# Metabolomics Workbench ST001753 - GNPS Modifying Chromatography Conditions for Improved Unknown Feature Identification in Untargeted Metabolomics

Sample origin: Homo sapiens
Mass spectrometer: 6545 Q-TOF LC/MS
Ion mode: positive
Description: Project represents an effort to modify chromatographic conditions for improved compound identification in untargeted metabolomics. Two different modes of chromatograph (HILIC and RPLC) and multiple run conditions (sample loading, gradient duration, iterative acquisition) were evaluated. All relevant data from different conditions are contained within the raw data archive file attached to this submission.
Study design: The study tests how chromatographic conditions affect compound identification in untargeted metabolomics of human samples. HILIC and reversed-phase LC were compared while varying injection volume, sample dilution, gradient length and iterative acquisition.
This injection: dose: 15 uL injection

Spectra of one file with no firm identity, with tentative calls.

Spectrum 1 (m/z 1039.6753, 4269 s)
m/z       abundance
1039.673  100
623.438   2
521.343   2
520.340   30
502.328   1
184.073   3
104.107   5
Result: Ion formula probably C52H101N2O14P2+.

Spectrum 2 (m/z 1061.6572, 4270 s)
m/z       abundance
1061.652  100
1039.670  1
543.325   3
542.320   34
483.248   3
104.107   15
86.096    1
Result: Ion formula probably C52H100N2NaO14P2+. This ion alone may not settle the call.

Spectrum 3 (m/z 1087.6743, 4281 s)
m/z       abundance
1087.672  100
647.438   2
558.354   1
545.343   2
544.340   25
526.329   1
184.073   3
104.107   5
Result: Ion formula C56H101N2O14P2+; adduct and structure open.

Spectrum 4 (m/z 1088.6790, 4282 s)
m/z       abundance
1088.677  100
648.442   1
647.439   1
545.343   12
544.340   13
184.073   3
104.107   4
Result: Ion formula C56H101N2O14P2+; adduct and structure open. What was isolated is the M+1 isotope of that ion.

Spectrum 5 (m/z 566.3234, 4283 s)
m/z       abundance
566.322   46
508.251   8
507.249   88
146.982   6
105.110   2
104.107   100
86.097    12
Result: Precursor loses C3H9N to 507.249. Likely the lipid LPC 20:4 (C28H50NO7P, [M+Na]+).

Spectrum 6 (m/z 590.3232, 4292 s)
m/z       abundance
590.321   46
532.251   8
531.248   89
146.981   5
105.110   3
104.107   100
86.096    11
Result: Precursor loses C3H9N to 531.248. A weak lead: LPC 22:6, C30H50NO7P, [M+Na]+.

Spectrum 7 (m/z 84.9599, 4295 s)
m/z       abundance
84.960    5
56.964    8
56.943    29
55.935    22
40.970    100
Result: Reads as inorganic or metal-containing ion.

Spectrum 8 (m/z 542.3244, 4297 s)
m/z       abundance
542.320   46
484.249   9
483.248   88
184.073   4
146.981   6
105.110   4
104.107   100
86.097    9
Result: Likely formula C26H50NO7P ([M+Na]+, ion C26H50NNaO7P+). Class: Glycerophospholipids.

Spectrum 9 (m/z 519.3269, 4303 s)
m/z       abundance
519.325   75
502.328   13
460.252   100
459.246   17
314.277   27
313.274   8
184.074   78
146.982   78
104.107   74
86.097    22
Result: Precursor loses C3H9N to 460.252. Fragments with one fitting formula: 104.107 C5H14NO+, 86.097 C5H12N+. No formula scored well. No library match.

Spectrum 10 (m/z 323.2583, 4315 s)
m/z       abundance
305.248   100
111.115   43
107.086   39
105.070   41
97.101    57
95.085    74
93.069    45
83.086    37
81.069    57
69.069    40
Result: Ion formula C20H35O3+; adduct and structure open.

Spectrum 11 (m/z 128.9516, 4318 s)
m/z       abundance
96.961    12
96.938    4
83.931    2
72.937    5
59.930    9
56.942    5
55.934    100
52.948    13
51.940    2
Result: Reads as inorganic or metal-containing ion.

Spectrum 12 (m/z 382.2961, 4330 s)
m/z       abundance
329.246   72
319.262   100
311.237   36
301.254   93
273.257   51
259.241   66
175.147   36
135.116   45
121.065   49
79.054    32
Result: Ion formula probably C22H40NO4+.

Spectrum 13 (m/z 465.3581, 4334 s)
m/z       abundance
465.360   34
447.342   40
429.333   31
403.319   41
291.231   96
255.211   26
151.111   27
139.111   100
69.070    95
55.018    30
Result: Ion formula probably C28H49O5+.

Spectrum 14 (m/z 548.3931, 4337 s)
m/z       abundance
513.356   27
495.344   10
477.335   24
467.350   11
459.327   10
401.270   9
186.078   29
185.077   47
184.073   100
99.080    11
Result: Fragments with one fitting formula: 99.080 C6H11O+. No formula scored well. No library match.

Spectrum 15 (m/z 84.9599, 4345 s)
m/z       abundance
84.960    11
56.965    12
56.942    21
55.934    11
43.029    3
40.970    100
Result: Reads as inorganic or metal-containing ion.

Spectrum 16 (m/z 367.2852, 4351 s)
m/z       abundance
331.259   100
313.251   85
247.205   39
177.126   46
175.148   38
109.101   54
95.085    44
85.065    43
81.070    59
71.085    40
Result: Ion formula C22H39O4+; adduct and structure open.

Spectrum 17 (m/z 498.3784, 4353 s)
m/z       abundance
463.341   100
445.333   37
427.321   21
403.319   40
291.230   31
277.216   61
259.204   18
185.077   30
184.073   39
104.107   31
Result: Fragments with one fitting formula: 104.107 C5H14NO+. No formula scored well. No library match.

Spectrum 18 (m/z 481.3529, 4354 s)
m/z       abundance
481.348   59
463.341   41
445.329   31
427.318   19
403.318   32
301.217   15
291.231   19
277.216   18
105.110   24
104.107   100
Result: Precursor loses H2O to 463.341. Fragments with one fitting formula: 104.107 C5H14NO+. No formula scored well. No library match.

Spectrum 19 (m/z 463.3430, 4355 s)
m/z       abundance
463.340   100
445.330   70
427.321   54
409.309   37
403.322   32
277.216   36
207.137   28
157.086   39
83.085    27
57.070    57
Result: Precursor loses H2O to 445.330, 2 H2O to 427.321, C2H4O2 to 403.322. Ion formula probably C28H47O5+.
Chance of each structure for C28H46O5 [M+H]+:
  0.44 Hippuristanol, CC1CC2(OC3CC4C5CCC6CC(O)CCC6(C)C5C(O)CC4(C)C3C2(C)O)OC1(C)C
  0.56 other

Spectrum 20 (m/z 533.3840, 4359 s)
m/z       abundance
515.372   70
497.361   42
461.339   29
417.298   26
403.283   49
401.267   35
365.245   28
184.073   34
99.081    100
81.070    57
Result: Precursor loses H2O to 515.372, 2 H2O to 497.361. Fragments with one fitting formula: 99.081 C6H11O+, 81.070 C6H9+. No formula scored well. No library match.

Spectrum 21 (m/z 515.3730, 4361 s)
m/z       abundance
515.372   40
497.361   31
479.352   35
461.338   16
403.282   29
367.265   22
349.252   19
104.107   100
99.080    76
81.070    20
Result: Precursor loses H2O to 497.361. Ion formula probably C32H51O5+. This ion alone may not settle the call.

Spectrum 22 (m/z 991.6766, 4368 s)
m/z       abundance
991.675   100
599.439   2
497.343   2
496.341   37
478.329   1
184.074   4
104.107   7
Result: Ion formula probably C48H101N2O14P2+. Class: Glycerophospholipids.

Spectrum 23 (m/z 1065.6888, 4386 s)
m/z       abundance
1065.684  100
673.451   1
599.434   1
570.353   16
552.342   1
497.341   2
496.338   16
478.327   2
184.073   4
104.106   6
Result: Likely the lipid LPC 18:1 (C26H52NO7P, [2M+Na]+). This ion alone may not settle the call.

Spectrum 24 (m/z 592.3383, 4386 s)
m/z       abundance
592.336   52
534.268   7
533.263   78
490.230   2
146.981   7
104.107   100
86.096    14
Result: Precursor loses C3H9N to 533.263. A weak lead: LPC 22:5, C30H52NO7P, [M+Na]+.

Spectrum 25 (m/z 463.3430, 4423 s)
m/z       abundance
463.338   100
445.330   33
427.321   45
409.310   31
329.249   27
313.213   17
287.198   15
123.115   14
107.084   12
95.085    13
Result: Precursor loses 2 H2O to 427.321, 3 H2O to 409.310. Candidate ion formulas, none certain: C28H47O5+ (44% of fragment height). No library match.

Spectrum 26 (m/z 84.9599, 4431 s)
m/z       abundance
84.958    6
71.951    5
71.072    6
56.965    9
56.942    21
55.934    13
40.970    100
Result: Reads as inorganic or metal-containing ion.

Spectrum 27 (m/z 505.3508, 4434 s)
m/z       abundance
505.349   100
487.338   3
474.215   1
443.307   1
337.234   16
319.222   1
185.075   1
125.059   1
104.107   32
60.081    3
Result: Fragments with one fitting formula: 104.107 C5H14NO+, 60.081 C3H10N+. No formula scored well. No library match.

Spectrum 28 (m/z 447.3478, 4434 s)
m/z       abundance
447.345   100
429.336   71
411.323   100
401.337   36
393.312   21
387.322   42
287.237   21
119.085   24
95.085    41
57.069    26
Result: Precursor loses H2O to 429.336. Ion formula C28H47O4+; adduct and structure open.

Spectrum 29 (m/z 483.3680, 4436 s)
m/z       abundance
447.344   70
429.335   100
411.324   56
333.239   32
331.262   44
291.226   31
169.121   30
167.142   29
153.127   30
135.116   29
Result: Precursor loses 3 H2O to 429.335. Fragments with one fitting formula: 153.127 C10H17O+. No formula scored well. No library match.

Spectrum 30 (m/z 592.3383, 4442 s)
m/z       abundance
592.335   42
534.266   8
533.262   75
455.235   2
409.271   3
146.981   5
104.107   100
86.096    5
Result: Precursor loses C3H9N to 533.262. A weak lead: LPC 22:5, C30H52NO7P, [M+Na]+.
